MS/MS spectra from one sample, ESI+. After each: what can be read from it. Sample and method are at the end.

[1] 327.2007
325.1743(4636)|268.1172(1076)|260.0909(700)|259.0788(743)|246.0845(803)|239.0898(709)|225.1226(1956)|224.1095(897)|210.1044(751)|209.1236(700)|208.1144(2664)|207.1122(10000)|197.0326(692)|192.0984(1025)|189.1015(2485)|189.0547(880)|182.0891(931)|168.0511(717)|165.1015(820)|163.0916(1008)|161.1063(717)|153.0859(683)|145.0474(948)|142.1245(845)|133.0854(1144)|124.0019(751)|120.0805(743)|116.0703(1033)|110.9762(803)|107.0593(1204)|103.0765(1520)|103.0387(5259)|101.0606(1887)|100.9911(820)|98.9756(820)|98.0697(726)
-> Ion formula probably C14H31O8+. A better scan would help confirm this. Much of the strong signal is not assigned to this ion. Retention time: 128 s.

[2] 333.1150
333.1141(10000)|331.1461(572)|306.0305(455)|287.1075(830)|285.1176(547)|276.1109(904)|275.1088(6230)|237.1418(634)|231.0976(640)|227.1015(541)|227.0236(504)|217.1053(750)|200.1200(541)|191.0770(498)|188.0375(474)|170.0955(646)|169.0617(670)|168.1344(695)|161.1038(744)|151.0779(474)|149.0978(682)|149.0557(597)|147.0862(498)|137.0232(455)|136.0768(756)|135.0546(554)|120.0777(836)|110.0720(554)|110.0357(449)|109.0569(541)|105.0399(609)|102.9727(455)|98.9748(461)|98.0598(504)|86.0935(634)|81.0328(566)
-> Fragments with one fitting formula: 98.0598 C5H8NO+. No formula scored well. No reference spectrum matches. Retention time: 128 s.

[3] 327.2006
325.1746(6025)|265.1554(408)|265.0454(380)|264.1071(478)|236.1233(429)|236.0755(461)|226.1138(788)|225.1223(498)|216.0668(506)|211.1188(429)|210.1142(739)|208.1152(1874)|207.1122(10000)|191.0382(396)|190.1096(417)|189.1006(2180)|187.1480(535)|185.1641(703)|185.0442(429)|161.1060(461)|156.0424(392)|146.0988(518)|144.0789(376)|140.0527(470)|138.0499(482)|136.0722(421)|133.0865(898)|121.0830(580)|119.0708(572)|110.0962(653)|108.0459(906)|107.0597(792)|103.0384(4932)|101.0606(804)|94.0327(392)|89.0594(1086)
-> Ion formula probably C14H31O8+. A better scan would help confirm this. Much of the strong signal is not assigned to this ion. Retention time: 132 s.

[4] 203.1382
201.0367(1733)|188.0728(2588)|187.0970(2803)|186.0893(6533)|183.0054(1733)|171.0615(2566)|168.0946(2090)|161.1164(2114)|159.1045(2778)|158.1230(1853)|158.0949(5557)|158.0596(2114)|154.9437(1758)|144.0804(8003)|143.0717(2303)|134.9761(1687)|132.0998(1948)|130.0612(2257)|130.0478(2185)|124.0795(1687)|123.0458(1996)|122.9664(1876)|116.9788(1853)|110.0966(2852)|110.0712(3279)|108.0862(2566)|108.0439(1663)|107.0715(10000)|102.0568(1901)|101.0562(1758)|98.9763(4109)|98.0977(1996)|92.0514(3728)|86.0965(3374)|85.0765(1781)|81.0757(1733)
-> Ion formula probably C9H19N2O3+. A better scan would help confirm this. Much of the strong signal is not assigned to this ion. Retention time: 25 s.

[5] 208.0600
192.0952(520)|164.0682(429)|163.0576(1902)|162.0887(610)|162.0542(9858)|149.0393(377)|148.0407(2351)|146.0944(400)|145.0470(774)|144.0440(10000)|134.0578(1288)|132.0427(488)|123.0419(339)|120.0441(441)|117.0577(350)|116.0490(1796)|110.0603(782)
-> Ion formula probably C10H10NO4+. The call may need more than this one scan. Estimated probability 0.81. Retention time: 28 s.
Structure candidates for C10H9NO4 [M+H]+, most likely first: 2-(6-hydroxy-2-oxo-1,3-dihydroindol-3-yl)acetic acid, O=C(O)CC1C(=O)Nc2cc(O)ccc21 16%; 2-(5-hydroxy-2-oxo-1,3-dihydroindol-3-yl)acetic acid, O=C(O)CC1C(=O)Nc2ccc(O)cc21 (in silico) 7%; 2-(7-hydroxy-2-oxo-1,3-dihydroindol-3-yl)acetic acid, O=C(O)CC1C(=O)Nc2c(O)cccc21 4%; none of these 73%
Peak assignments: 110.0603 = C6H8NO+; 116.0490 = C8H6N+; 120.0441 = C7H6NO+; 144.0440 = C9H6NO+; 162.0542 = C9H8NO2+

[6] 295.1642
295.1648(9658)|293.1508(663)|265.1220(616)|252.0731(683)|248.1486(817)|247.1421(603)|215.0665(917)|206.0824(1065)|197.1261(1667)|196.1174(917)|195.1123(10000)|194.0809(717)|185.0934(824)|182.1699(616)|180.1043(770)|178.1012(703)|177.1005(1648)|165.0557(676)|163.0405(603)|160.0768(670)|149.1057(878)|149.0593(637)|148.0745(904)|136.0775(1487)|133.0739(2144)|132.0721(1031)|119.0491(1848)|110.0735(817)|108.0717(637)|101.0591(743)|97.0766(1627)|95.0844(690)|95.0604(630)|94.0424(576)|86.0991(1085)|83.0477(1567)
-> Ion C15H23N2O4+, likely [M+H]+ of C15H22N2O4; structure open. Estimated probability 0.82. Retention time: 137 s.
Peak assignments: 95.0604 = C5H7N2+; 95.0844 = C7H11+; 97.0766 = C5H9N2+; 101.0591 = C5H9O2+; 119.0491 = C8H7O+; 148.0745 = C9H10NO+; 149.0593 = C9H9O2+; 177.1005 = C10H13N2O+; 194.0809 = C10H12NO3+; 195.1123 = C10H15N2O2+; 247.1421 = C14H19N2O2+; 295.1648 = C15H23N2O4+ (precursor)

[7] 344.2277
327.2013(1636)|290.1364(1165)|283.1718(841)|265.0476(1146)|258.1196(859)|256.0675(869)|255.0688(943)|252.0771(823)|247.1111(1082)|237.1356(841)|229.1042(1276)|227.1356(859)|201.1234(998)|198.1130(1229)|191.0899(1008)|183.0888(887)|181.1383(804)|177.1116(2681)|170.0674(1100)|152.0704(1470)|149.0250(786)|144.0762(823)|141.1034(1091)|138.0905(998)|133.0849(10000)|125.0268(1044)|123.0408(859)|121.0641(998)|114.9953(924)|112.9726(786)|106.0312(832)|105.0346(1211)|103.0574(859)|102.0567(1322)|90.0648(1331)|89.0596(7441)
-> Tentatively heptaethylene glycol, OCCOCCOCCOCCOCCOCCOCCO (C14H30O8, [M+NH4]+). Estimated probability 0.58. Retention time: 134 s.
Structure candidates for C14H30O8 [M+NH4]+, most likely first: heptaethylene glycol, OCCOCCOCCOCCOCCOCCOCCO 58%; none of these 42%
Peak assignments: 89.0596 = C4H9O2+; 121.0641 = C8H9O+; 133.0849 = C6H13O3+; 152.0704 = C8H10NO2+; 177.1116 = C8H17O4+; 327.2013 = C14H31O8+

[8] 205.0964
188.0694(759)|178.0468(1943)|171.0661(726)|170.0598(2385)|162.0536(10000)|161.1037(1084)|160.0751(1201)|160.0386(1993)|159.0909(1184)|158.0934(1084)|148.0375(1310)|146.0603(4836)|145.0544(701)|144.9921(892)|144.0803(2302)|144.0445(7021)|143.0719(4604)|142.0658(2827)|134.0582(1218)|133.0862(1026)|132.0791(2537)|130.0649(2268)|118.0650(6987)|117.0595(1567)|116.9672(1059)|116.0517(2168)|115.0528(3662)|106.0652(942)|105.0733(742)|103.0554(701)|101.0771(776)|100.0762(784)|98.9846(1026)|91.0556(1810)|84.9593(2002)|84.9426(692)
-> Tentatively Tryptophan, NC(Cc1c[nH]c2ccccc12)C(=O)O (C11H12N2O2, [M+H]+). Estimated probability 0.64. Retention time: 38 s.
Structure candidates for C11H12N2O2 [M+H]+, most likely first: Tryptophan, NC(Cc1c[nH]c2ccccc12)C(=O)O 64%; none of these 36%
Peak assignments: 100.0762 = C5H10NO+; 106.0652 = C7H8N+; 115.0528 = C9H7+; 118.0650 = C8H8N+; 130.0649 = C9H8N+; 143.0719 = C10H9N+•; 144.0445 = C9H6NO+; 144.0803 = C10H10N+; 146.0603 = C9H8NO+; 159.0909 = C10H11N2+; 160.0386 = C9H6NO2+; 160.0751 = C10H10NO+; 162.0536 = C9H8NO2+; 170.0598 = C11H8NO+; 188.0694 = C11H10NO2+

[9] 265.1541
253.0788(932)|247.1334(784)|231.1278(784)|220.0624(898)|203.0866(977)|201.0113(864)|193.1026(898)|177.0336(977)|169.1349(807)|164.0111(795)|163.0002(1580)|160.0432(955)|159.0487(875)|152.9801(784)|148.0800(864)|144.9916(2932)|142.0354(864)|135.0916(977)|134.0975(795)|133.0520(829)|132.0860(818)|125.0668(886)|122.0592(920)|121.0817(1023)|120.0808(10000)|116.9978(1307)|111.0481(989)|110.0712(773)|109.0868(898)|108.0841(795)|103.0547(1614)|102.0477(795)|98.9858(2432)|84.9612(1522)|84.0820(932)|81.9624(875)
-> Ion formula probably C14H21N2O3+. Estimated probability 0.76. Retention time: 115 s.
Structure candidates for C14H20N2O3 [M+H]+, most likely first: Phenylalanylvaline, CC(C)C(NC(=O)C(N)Cc1ccccc1)C(=O)O 12%; CC(C)(C)OC(=O)NC(Cc1ccccc1)C(N)=O 3%; none of these 85%
Peak assignments: 103.0547 = C8H7+; 120.0808 = C8H10N+; 122.0592 = C7H8NO+; 135.0916 = C8H11N2+

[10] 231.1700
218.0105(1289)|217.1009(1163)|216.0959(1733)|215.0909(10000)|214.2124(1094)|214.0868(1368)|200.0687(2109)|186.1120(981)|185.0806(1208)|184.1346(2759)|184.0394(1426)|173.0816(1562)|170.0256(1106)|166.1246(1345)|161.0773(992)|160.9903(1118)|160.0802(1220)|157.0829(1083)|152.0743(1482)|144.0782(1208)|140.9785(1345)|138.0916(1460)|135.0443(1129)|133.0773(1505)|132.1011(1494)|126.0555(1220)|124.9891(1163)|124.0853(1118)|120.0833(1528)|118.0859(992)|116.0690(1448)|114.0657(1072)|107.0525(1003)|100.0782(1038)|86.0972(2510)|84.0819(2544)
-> Fragments with one fitting formula: 118.0859 C5H12NO2+. No formula scored well. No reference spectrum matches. Retention time: 34 s.

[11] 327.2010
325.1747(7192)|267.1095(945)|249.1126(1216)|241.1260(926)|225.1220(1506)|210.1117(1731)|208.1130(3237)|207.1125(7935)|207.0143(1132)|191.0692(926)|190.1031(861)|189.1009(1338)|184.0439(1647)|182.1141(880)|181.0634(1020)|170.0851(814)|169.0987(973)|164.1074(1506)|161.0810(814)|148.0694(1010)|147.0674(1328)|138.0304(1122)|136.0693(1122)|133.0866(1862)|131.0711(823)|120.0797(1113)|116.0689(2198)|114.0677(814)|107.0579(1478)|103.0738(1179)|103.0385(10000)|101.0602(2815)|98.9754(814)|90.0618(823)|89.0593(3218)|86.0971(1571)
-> Fragments with one fitting formula: 120.0797 C8H10N+, 103.0385 C4H7O3+, 101.0602 C5H9O2+, 89.0593 C4H9O2+. Commonly read as 89.0593 (polyethylene glycol unit), though other structures fit. No formula scored well. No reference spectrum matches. Retention time: 137 s.

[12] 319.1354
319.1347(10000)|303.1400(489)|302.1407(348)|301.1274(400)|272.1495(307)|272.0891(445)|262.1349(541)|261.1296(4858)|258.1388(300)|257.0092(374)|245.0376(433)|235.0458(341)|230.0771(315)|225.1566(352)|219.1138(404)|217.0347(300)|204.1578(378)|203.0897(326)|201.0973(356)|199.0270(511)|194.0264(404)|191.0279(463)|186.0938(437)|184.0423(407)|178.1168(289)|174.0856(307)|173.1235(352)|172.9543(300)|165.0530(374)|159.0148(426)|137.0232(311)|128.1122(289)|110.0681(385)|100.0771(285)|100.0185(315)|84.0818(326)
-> Ion formula probably C12H24NaO8+. Estimated probability 0.52. Retention time: 131 s.
Peak assignments: 137.0232 = C7H5O3+; 165.0530 = C9H9O3+; 203.0897 = C9H15O5+; 261.1296 = C10H22NaO6+; 319.1347 = C12H24NaO8+ (precursor)

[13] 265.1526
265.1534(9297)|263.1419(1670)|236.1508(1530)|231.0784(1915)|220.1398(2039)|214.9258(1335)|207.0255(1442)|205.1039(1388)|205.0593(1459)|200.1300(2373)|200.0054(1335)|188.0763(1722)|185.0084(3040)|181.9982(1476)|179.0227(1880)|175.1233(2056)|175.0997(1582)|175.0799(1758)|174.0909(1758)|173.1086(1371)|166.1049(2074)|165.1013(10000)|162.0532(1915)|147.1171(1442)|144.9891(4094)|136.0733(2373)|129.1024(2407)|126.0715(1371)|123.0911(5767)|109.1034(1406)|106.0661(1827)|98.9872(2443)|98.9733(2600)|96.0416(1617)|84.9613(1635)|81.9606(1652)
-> Ion formula probably C14H21N2O3+. A better scan would help confirm this. Much of the strong signal is not assigned to this ion. Retention time: 40 s.

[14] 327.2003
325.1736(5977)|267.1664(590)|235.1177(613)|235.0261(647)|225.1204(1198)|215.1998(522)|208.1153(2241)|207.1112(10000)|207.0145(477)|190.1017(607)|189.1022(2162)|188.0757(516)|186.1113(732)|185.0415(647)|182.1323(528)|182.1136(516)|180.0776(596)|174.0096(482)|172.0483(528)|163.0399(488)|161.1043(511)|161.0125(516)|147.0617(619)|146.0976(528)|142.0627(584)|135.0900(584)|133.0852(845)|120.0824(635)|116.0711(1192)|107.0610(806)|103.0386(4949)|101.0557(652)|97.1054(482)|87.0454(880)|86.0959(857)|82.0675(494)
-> Ion formula probably C14H31O8+. A better scan would help confirm this. Much of the strong signal is not assigned to this ion. Retention time: 131 s.

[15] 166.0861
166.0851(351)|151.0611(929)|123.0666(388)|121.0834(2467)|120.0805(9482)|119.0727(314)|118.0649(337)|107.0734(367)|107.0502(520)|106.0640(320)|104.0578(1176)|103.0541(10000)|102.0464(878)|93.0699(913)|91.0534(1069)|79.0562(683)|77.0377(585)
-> Tentatively Phenylalanine, NC(Cc1ccccc1)C(=O)O (C9H11NO2, [M+H]+). Estimated probability 0.65. Retention time: 22 s.
Structure candidates for C9H11NO2 [M+H]+, most likely first: Phenylalanine, NC(Cc1ccccc1)C(=O)O 65%; none of these 35%
Peak assignments: 77.0377 = C6H5+; 91.0534 = C7H7+; 93.0699 = C7H9+; 103.0541 = C8H7+; 120.0805 = C8H10N+; 166.0851 = C9H12NO2+ (precursor)

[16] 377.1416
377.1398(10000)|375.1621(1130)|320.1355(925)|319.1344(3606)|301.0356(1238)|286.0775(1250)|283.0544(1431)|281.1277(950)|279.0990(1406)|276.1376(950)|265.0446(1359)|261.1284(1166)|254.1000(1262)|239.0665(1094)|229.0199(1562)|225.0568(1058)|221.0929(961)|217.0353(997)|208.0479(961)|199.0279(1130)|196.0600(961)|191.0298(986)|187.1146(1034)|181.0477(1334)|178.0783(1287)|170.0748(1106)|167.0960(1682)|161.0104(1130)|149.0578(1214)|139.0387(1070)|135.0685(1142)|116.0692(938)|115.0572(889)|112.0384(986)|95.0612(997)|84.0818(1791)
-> Precursor loses C3H9NO2 to 286.0775. Fragments with one fitting formula: 139.0387 C7H7O3+, 116.0692 C5H10NO2+, 112.0384 C5H6NO2+. No formula scored well. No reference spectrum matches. Retention time: 127 s.

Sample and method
Organism or sample type: Homo sapiens
Acquired on: maXis (Bruker Daltonics maXis series)
Preparation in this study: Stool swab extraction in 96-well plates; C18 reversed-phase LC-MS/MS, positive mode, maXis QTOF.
Material: human stool
Dose: dilution factor 10
Title: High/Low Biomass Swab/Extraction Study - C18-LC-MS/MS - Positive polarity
